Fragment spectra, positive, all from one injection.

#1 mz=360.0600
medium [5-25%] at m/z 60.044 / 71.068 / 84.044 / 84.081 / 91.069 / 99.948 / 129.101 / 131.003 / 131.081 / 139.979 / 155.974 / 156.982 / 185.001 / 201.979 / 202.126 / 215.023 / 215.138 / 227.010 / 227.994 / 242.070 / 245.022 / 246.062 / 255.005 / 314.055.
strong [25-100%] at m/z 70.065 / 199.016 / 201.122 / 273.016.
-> Neutral losses: CH2O2 to 314.055. By mass alone: 131.081 C5H11N2O2+, 84.081 C5H10N+, 84.044 C4H6NO+, 70.065 C4H8N+, 60.044 C2H6NO+. Commonly read as 84.044 (glutamate or glutamine fragment), 70.065 (proline immonium), though other structures fit. tR 163 s.

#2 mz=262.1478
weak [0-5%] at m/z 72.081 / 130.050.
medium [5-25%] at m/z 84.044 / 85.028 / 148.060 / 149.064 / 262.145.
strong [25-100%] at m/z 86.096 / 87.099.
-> By mass alone: 86.096 C5H12N+, 85.028 C4H5O2+, 84.044 C4H6NO+. Commonly read as 86.096 (leucine or isoleucine immonium), though other structures fit. tR 75 s.

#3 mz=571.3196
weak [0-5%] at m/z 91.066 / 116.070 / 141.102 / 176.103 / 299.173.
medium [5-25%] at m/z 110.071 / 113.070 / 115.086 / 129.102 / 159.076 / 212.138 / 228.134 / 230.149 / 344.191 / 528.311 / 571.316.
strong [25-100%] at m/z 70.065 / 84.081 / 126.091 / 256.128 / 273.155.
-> Likely formula C24H42N8O8 ([M+H]+, ion C24H43N8O8+). Class: Polypeptides. tR 171 s.
Assigned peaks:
- 70.065 C4H8N+
- 84.081 C5H10N+
- 110.071 C5H8N3+
- 113.070 C5H9N2O+
- 115.086 C5H11N2O+
- 126.091 C7H12NO+
- 129.102 C6H13N2O+
- 159.076 C6H11N2O3+
- 212.138 C10H18N3O2+
- 228.134 C10H18N3O3+
- 230.149 C10H20N3O3+
- 256.128 C11H18N3O4+
- 273.155 C11H21N4O4+
- 528.311 C23H42N7O7+ loss of HNCO
- 571.316 precursor
Chance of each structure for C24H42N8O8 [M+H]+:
- 15% CC(=O)NCCCCC(NC(=O)CN)C(=O)NC(C)C(=O)N1CCCC1C(=O)NC(CCCNC(N)=O)C(=O)O (in silico)
- 85% other

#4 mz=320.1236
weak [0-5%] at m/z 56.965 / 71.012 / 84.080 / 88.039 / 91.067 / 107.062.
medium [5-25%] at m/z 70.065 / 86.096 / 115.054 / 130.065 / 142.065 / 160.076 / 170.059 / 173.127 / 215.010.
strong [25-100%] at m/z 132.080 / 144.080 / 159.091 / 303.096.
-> Likely Tryptophyl-Aspartate, NC(Cc1c[nH]c2ccccc12)C(=O)NC(CC(=O)O)C(=O)O or a close isomer (C15H17N3O5, [M+H]+). Class: Carboxylic acids and derivatives. tR 150 s.
Assigned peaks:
- 70.065 C4H8N+
- 86.096 C5H12N+
- 115.054 C9H7+
- 130.065 C9H8N+
- 132.080 C9H10N+
- 142.065 C10H8N+
- 144.080 C10H10N+
- 159.091 C10H11N2+
- 160.076 C10H10NO+
- 170.059 C11H8NO+
- 303.096 C15H15N2O5+ loss of NH3
Chance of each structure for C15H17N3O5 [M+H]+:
- 70% Tryptophyl-Aspartate, NC(Cc1c[nH]c2ccccc12)C(=O)NC(CC(=O)O)C(=O)O
- 30% other

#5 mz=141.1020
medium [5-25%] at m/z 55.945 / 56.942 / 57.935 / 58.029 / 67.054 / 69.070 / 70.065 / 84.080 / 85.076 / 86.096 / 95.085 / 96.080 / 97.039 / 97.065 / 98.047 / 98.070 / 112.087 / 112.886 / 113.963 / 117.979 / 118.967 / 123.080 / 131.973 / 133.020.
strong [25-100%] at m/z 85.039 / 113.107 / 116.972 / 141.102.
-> Likely formula C7H12N2O ([M+H]+, ion C7H13N2O+). tR 138 s.

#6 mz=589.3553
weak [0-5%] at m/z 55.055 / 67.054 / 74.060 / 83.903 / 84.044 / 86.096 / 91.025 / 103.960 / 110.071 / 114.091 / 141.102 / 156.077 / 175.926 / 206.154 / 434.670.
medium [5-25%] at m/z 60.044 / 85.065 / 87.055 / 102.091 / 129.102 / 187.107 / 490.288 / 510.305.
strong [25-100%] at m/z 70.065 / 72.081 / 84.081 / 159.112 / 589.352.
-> By mass alone: 159.112 C7H15N2O2+, 141.102 C7H13N2O+, 129.102 C6H13N2O+, 114.091 C6H12NO+, 110.071 C5H8N3+, 102.091 C5H12NO+, 87.055 C3H7N2O+, 86.096 C5H12N+, 85.065 C5H9O+, 84.081 C5H10N+, 84.044 C4H6NO+, 74.060 C3H8NO+, 72.081 C4H10N+, 70.065 C4H8N+, 67.054 C5H7+, 60.044 C2H6NO+, 55.055 C4H7+. Commonly read as 84.081 (lysine or pipecolate immonium), 70.065 (proline immonium), though other structures fit. tR 167 s.

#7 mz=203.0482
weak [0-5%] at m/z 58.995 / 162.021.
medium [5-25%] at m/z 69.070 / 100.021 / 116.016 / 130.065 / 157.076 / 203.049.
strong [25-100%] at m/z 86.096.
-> Composition C7H11N2O3S+; not identified further. May be an in-source fragment. Much of the strong signal is not assigned to this ion. tR 74 s.

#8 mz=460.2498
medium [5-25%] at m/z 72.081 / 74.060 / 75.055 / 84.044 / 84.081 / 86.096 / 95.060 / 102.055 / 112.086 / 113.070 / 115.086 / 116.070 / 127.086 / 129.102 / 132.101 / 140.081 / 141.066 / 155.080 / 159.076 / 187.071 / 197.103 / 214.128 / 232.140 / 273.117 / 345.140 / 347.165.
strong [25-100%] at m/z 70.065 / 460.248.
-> Likely formula C18H33N7O7 ([M+H]+, ion C18H34N7O7+). tR 94 s.
Assigned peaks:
- 70.065 C4H8N+
- 72.081 C4H10N+
- 74.060 C3H8NO+
- 75.055 C2H7N2O+
- 84.044 C4H6NO+
- 84.081 C5H10N+
- 86.096 C5H12N+
- 95.060 C5H7N2+
- 102.055 C4H8NO2+
- 112.086 C5H10N3+
- 113.070 C5H9N2O+
- 115.086 C5H11N2O+
- 116.070 C5H10NO2+
- 127.086 C6H11N2O+
- 129.102 C6H13N2O+
- 132.101 C6H14NO2+
- 140.081 C6H10N3O+
- 141.066 C6H9N2O2+
- 155.080 C7H11N2O2+
- 159.076 C6H11N2O3+
- 187.071 C7H11N2O4+
- 197.103 C8H13N4O2+
- 214.128 C8H16N5O2+
- 232.140 C8H18N5O3+
- 345.140 C13H21N4O7+
- 347.165 C12H23N6O6+
- 460.248 precursor

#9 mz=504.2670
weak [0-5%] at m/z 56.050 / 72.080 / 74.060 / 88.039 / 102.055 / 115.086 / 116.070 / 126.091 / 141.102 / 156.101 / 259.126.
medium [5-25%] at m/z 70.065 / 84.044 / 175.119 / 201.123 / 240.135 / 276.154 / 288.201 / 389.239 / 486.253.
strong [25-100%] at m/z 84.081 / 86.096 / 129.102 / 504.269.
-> By mass alone: 129.102 C6H13N2O+, 86.096 C5H12N+, 84.081 C5H10N+, 84.044 C4H6NO+, 70.065 C4H8N+. Commonly read as 86.096 (leucine or isoleucine immonium), 84.081 (lysine or pipecolate immonium), 70.065 (proline immonium), though other structures fit. tR 90 s.

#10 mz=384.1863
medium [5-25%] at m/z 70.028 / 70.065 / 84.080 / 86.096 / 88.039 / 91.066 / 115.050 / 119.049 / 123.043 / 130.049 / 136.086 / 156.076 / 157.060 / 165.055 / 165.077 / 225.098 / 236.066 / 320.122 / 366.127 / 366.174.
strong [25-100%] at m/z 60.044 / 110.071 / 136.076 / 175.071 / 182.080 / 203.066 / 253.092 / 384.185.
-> Tentatively CCC(C)C(NC(=O)C(Cc1cnc[nH]1)NC(=O)C(N)CC(=O)O)C(=O)O or a related isomer (C16H25N5O6, [M+H]+). tR 85 s.
Assigned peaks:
- 60.044 C2H6NO+
- 70.028 C3H4NO+
- 70.065 C4H8N+
- 84.080 C5H10N+
- 86.096 C5H12N+
- 88.039 C3H6NO2+
- 110.071 C5H8N3+
- 115.050 C4H7N2O2+
- 119.049 C8H7O+
- 123.043 C7H7O2+
- 130.049 C5H8NO3+
- 136.076 C8H10NO+
- 136.086 C7H10N3+
- 156.076 C6H10N3O2+
- 157.060 C6H9N2O3+
- 165.055 C9H9O3+
- 165.077 C7H9N4O+
- 175.071 C6H11N2O4+
- 182.080 C9H12NO3+
- 203.066 C7H11N2O5+
- 225.098 C9H13N4O3+
- 236.066 C10H10N3O4+
- 253.092 C10H13N4O4+
- 320.122 C15H18N3O5+ loss of CH8N2O
- 366.174 C16H24N5O5+ loss of H2O
- 384.185 precursor

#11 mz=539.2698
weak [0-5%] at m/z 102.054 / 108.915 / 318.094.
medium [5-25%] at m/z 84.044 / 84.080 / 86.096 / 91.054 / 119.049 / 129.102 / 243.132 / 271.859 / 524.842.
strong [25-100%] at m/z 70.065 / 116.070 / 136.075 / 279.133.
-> By mass alone: 136.075 C8H10NO+, 129.102 C6H13N2O+, 116.070 C5H10NO2+, 91.054 C7H7+, 86.096 C5H12N+, 84.080 C5H10N+, 84.044 C4H6NO+, 70.065 C4H8N+. Commonly read as 136.075 (tyrosine immonium), 84.080 (lysine or pipecolate immonium), 70.065 (proline immonium), though other structures fit. Candidate ion formulas, none certain: C25H39N4O9+, score 0.11. tR 163 s.

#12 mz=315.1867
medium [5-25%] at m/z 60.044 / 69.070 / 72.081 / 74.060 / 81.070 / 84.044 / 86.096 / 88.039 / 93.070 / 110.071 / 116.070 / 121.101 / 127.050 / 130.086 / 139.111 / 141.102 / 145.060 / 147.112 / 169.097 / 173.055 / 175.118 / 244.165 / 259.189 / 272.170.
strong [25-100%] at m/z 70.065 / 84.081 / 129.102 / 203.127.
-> By mass alone: 147.112 C6H15N2O2+, 130.086 C6H12NO2+, 129.102 C6H13N2O+, 121.101 C9H13+, 116.070 C5H10NO2+, 110.071 C5H8N3+, 93.070 C7H9+, 88.039 C3H6NO2+, 86.096 C5H12N+, 84.081 C5H10N+, 84.044 C4H6NO+, 81.070 C6H9+, 74.060 C3H8NO+, 72.081 C4H10N+, 70.065 C4H8N+, 69.070 C5H9+, 60.044 C2H6NO+. Commonly read as 84.081 (lysine or pipecolate immonium), 70.065 (proline immonium), though other structures fit. tR 63 s.

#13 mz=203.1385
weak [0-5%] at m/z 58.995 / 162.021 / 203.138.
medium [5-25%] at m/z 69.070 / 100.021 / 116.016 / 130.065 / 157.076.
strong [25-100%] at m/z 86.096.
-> Likely formula C9H18N2O3 ([M+H]+, ion C9H19N2O3+). A better scan would help confirm this. tR 72 s.
Assigned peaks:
- 69.070 C5H9+
- 86.096 C5H12N+
- 203.138 precursor
Chance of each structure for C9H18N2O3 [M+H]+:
- 35% Leu-ala, CC(C)CC(N)C(=O)NC(C)C(=O)O
- 7% Ala-Ile, CCC(C)C(NC(=O)C(C)N)C(=O)O
- 5% H-ile-ala-oh, CCC(C)C(N)C(=O)NC(C)C(=O)O
- 3% Ala-Leu, CC(C)CC(NC(=O)C(C)N)C(=O)O
- 3% 2-[[(2S)-2-aminohexanoyl]amino]propanoic acid, CCCCC(N)C(=O)NC(C)C(=O)O
- 47% other

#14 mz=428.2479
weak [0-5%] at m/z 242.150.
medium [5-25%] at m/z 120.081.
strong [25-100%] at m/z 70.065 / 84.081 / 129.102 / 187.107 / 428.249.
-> By mass alone: 129.102 C6H13N2O+, 120.081 C8H10N+, 84.081 C5H10N+, 70.065 C4H8N+. Commonly read as 84.081 (lysine or pipecolate immonium), 70.065 (proline immonium), though other structures fit. tR 105 s.

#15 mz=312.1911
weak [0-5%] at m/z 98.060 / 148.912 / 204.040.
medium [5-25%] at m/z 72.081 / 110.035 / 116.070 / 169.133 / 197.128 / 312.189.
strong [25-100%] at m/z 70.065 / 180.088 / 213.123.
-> Val-pro-pro, CC(C)C(N)C(=O)N1CCCC1C(=O)N1CCCC1C(=O)O or a close isomer (C15H25N3O4, [M+H]+). tR 160 s.
Assigned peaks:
- 70.065 C4H8N+
- 72.081 C4H10N+
- 98.060 C5H8NO+
- 110.035 C4H4N3O+
- 116.070 C5H10NO2+
- 169.133 C9H17N2O+
- 197.128 C10H17N2O2+
- 213.123 C10H17N2O3+ loss of C5H9NO
- 312.189 precursor
Chance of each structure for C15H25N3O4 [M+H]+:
- 94% Val-pro-pro, CC(C)C(N)C(=O)N1CCCC1C(=O)N1CCCC1C(=O)O
- 6% other

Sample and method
Sample origin: Homo sapiens
MS platform: Q Exactive
Sample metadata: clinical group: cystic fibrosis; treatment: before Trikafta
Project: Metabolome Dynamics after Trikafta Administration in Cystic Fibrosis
Tags: Cystic fibrosis, TRIKAFTA
